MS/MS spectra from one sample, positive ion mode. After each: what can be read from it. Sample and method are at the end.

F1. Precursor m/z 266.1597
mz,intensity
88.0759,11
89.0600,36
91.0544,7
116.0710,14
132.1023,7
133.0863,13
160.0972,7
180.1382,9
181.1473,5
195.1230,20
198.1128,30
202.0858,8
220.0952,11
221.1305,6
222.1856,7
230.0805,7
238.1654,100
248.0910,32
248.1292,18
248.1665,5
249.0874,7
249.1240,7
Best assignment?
Ion formula probably C11H24NO6+. This spectrum alone may not be enough to confirm it. Estimated probability 0.54. Retention 2.5 min.

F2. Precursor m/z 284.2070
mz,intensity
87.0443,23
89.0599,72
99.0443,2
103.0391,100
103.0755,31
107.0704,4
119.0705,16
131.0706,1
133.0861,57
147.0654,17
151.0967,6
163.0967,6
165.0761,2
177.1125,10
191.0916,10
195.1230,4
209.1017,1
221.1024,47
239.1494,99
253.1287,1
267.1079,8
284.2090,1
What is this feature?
Fragments: 239.1494 C10H23O6+, 103.0391 C4H7O3+, 89.0599 C4H9O2+. Likely formula C12H26O6 ([M+NH4]+, ion C12H30NO6+). Estimated probability 0.90. Retention 2.5 min.

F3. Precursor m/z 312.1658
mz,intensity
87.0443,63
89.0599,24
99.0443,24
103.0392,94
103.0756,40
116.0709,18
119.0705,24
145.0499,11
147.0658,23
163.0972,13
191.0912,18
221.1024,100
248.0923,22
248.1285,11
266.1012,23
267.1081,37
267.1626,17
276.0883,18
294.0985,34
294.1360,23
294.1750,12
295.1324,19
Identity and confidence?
Main product ions: 221.1024 C9H17O6+, 103.0392 C4H7O3+. Likely formula C12H22O8 ([M+NH4]+, ion C12H26NO8+). Estimated probability 0.75. Retention 2.6 min.
Chance of each structure for C12H22O8 [M+NH4]+: CCOC(=O)COCCOCCOCCOCC(=O)O 7%; COC(=O)CCOCCOCCOCCOCC(=O)O 3%; not listed 90%

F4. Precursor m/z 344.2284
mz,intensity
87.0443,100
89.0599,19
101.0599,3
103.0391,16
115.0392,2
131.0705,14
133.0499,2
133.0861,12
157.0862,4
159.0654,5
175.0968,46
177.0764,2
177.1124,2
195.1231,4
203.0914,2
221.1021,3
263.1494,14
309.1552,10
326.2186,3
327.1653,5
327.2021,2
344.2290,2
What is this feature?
[M+NH4]+ of C14H30O8; best candidate, uncertain: heptaethylene glycol, OCCOCCOCCOCCOCCOCCOCCO. Likely class: Organooxygen compounds. Estimated probability 0.60. Retention 2.6 min.
Chance of each structure for C14H30O8 [M+NH4]+: heptaethylene glycol, OCCOCCOCCOCCOCCOCCOCCO 60%; not listed 40%

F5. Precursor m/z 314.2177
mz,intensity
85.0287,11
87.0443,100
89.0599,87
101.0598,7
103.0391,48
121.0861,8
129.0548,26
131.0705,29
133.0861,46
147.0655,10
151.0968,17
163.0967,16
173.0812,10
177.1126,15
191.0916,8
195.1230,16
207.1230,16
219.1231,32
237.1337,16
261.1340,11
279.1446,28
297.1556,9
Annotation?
Fragment formulas: 103.0391 C4H7O3+, 89.0599 C4H9O2+, 87.0443 C4H7O2+. Ion formula probably C13H32NO7+. Estimated probability 0.59. Retention 2.6 min.

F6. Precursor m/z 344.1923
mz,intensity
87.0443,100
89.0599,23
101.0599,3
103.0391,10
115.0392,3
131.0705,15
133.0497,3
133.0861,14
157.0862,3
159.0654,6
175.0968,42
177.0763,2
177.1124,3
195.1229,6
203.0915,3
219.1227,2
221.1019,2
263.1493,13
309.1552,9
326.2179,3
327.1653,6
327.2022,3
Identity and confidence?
Fragments: 175.0968 C8H15O4+, 131.0705 C6H11O3+, 89.0599 C4H9O2+, 87.0443 C4H7O2+. Likely formula C13H26O9 ([M+NH4]+, ion C13H30NO9+). Estimated probability 0.84. Retention 2.6 min.

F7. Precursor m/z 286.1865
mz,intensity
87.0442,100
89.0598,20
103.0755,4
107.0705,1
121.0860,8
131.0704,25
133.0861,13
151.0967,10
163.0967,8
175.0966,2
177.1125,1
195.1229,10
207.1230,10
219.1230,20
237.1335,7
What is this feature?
Likely formula C11H24O7 ([M+NH4]+, ion C11H28NO7+). Likely class: Organooxygen compounds. Estimated probability 0.87. Retention 2.7 min.
Chance of each structure for C11H24O7 [M+NH4]+: COC(O)COCCOCCOCCOCCO 23%; not listed 77%

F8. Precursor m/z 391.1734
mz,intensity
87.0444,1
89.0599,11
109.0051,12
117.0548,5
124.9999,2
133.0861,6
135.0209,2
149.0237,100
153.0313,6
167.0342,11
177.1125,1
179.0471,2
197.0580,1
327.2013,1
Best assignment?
Ion formula probably C16H32KO8+. Another ion of the same compound would help confirm this. Estimated probability 0.65. Retention 2.7 min.

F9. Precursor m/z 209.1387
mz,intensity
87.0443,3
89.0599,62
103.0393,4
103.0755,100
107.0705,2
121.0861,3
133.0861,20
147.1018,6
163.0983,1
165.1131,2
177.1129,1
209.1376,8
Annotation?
Peaks explained: 147.1018 C7H15O3+, 103.0755 C5H11O2+, 89.0599 C4H9O2+. Likely COCCOCCOCCOCCO (C9H20O5, [M+H]+). Likely class: Organooxygen compounds. Estimated probability 0.82. Retention 2.7 min.
Chance of each structure for C9H20O5 [M+H]+: COCCOCCOCCOCCO 82%; not listed 18%

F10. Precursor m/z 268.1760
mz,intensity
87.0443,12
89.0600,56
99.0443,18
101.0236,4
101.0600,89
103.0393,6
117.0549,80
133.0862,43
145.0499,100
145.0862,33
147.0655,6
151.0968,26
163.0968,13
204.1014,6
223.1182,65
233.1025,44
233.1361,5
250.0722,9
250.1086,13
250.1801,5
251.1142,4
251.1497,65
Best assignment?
Peaks explained: 251.1497 C11H23O6+, 223.1182 C9H19O6+, 145.0499 C6H9O4+, 117.0549 C5H9O3+, 101.0600 C5H9O2+, 89.0600 C4H9O2+. Likely formula C11H22O6 ([M+NH4]+, ion C11H26NO6+). Estimated probability 0.87. Retention 2.8 min.

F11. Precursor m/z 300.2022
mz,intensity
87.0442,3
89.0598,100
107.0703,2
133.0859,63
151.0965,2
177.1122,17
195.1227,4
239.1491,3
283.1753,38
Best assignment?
Fragment formulas: 283.1753 C12H27O7+, 89.0598 C4H9O2+. Likely Hexaethylene glycol, OCCOCCOCCOCCOCCOCCO (C12H26O7, [M+NH4]+). Likely class: Organooxygen compounds. Estimated probability 0.77. Retention 2.8 min.
Chance of each structure for C12H26O7 [M+NH4]+: Hexaethylene glycol, OCCOCCOCCOCCOCCOCCO 77%; not listed 23%

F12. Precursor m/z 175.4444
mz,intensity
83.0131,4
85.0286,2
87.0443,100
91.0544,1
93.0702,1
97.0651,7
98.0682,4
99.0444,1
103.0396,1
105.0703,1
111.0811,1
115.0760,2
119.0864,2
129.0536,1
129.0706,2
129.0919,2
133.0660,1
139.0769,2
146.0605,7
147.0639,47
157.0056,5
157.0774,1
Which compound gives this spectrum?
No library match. Formula: undetermined. Retention 2.8 min.

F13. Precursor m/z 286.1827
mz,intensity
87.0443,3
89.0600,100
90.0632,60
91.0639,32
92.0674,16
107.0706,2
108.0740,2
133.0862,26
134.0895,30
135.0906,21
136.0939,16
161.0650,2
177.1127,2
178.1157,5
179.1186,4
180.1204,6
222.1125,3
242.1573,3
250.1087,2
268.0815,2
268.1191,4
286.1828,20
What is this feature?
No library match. Formula: undetermined. Low-mass fragments fit 89.0600 C4H9O2+. Possible markers: 89.0600 (polyethylene glycol unit). Retention 2.8 min.

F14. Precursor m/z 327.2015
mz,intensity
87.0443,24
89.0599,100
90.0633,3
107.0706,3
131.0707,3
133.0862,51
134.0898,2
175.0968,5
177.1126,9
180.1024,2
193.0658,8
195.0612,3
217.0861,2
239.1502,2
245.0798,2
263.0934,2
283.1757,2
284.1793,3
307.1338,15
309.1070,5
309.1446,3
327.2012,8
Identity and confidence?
Fragment formulas: 175.0968 C8H15O4+, 89.0599 C4H9O2+, 87.0443 C4H7O2+. [M+H]+ of C14H30O8; a weak lead is heptaethylene glycol, OCCOCCOCCOCCOCCOCCOCCO or something close to it. Estimated probability 0.68. Retention 2.8 min.
Chance of each structure for C14H30O8 [M+H]+: heptaethylene glycol, OCCOCCOCCOCCOCCOCCOCCO 13%; not listed 87%

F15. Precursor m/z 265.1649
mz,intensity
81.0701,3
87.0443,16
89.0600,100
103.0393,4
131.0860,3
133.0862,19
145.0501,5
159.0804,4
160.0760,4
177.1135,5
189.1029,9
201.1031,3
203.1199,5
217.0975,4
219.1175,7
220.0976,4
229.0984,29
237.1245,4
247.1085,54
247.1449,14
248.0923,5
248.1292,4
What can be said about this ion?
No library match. Formula: undetermined. Low-mass fragments fit 89.0600 C4H9O2+, 87.0443 C4H7O2+. Possible markers: 89.0600 (polyethylene glycol unit). Retention 2.9 min.

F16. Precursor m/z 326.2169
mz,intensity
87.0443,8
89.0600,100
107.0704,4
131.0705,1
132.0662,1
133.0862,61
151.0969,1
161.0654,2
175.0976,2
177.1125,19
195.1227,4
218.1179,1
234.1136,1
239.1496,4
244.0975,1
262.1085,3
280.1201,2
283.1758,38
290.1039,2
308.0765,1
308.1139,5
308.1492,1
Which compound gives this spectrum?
Likely formula C14H28O7 ([M+NH4]+, ion C14H32NO7+). Estimated probability 0.89. Retention 2.9 min.
Chance of each structure: 21-Crown-7, C1COCCOCCOCCOCCOCCOCCO1 as [M+NH4]+ 30%; C=COCCOCCOCCOCCOCCOCCO as [M+NH4]+ 12%; 2-methyl-1,3,6,9,12,15,18-heptaoxacycloicosane, CC1OCCOCCOCCOCCOCCOCCO1 as [M+NH4]+ 7%; NCCOCCOCCOCCOCCOCCOCCO as [M+H]+ 3%; not listed 48%

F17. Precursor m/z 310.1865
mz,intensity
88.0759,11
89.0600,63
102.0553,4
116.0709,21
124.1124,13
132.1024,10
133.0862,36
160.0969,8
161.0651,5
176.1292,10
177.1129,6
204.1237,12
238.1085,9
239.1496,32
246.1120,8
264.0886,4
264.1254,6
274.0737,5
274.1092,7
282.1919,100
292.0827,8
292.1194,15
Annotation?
Assigned ions: 282.1919 C12H28NO6+, 89.0600 C4H9O2+. Ion formula probably C13H28NO7+. Estimated probability 0.70. Retention 3.0 min.
Chance of each structure for C13H27NO7 [M+H]+: O=CNCCOCCOCCOCCOCCOCCO (in silico) 11%; not listed 89%

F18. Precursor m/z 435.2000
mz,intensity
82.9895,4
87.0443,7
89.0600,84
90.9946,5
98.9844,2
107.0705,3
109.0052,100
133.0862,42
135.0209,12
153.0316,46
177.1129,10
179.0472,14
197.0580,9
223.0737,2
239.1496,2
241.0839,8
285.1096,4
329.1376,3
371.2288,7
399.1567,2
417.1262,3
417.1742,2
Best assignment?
Ion formula probably C18H36KO9+. Another ion of the same compound would help confirm this. Estimated probability 0.78. Retention 3.0 min.

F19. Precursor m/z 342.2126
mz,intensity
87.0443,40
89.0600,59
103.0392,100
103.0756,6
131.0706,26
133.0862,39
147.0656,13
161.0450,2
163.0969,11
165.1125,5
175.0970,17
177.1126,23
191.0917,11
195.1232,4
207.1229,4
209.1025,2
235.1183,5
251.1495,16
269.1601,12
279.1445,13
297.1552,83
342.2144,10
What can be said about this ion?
Fragments: 297.1552 C12H25O8+, 103.0392 C4H7O3+, 89.0600 C4H9O2+, 87.0443 C4H7O2+. [M+NH4]+ of C14H28O8; a weak lead is CCOC(=O)COCCOCCOCCOCCOCCO or something close to it. Estimated probability 0.51. Retention 3.0 min.
Chance of each structure for C14H28O8 [M+NH4]+: CCOC(=O)COCCOCCOCCOCCOCCO 42%; not listed 58%

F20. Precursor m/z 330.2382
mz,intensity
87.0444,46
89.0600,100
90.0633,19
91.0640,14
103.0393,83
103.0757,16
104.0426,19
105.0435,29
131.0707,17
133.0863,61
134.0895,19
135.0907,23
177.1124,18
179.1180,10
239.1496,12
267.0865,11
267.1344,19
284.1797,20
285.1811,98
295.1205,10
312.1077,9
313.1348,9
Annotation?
Main product ions: 285.1811 C14H25N2O4+, 103.0393 C4H7O3+, 87.0444 C4H7O2+. Likely formula C16H31N3O4 ([M+H]+, ion C16H32N3O4+). Estimated probability 0.73. Retention 3.0 min.
Chance of each structure for C16H31N3O4 [M+H]+: CCCCC(CN(O)C=O)C(=O)NC(C(=O)N(C)C)C(C)(C)C 39%; not listed 61%

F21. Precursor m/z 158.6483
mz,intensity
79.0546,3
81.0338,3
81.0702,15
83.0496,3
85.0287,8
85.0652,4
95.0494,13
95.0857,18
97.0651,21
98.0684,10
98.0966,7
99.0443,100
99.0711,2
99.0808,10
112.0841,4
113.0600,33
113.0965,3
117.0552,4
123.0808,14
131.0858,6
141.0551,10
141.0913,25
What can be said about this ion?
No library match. Formula: undetermined. Retention 3.0 min.

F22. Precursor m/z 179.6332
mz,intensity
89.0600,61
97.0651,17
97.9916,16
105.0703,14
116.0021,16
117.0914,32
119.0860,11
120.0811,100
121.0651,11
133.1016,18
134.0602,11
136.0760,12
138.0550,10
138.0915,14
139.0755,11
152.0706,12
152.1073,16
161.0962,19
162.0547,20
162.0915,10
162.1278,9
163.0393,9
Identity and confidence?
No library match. Formula: undetermined. Retention 3.0 min.

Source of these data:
Source given for the study: environmental samples
MS platform: Q Exactive
Preparation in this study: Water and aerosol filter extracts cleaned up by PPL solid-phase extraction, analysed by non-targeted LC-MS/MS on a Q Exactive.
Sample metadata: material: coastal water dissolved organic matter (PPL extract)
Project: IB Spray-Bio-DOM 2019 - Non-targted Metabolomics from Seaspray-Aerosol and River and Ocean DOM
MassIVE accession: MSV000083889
